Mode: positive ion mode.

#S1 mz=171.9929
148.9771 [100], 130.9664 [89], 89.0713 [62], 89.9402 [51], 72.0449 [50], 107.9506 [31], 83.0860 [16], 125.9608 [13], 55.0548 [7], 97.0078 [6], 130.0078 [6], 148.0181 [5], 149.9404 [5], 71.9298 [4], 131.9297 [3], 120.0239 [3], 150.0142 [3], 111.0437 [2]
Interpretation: Likely inorganic or metal-containing ion. Confidence 0.80. Eluted at 141 s.

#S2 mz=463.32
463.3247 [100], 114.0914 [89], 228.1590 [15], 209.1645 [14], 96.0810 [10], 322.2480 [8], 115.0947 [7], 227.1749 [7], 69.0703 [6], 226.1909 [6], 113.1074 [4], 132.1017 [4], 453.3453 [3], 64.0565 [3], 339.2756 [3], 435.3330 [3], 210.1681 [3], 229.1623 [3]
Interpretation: Fragments with one fitting formula: 114.0914 C6H12NO+, 113.1074 C6H13N2+, 96.0810 C6H10N+, 69.0703 C5H9+. No formula scored well. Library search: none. Eluted at 142 s.

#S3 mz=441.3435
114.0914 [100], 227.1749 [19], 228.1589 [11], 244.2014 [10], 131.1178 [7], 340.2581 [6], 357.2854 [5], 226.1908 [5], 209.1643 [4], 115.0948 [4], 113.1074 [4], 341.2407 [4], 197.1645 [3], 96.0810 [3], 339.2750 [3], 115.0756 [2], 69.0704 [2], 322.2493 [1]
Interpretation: Fragments with one fitting formula: 131.1178 C6H15N2O+, 114.0914 C6H12NO+. No formula scored well. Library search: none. Eluted at 142 s.

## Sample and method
Organism: Euphorbiaceae
Acquired on: Q-Exactive Plus
Preparation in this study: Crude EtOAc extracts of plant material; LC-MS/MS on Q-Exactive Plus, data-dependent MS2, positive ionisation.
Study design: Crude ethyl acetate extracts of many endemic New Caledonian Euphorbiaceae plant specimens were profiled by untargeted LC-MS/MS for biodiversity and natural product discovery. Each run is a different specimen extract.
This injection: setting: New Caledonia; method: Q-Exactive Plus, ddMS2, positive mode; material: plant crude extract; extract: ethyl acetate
Dataset: New Caledonian Euphorbiaceae part2
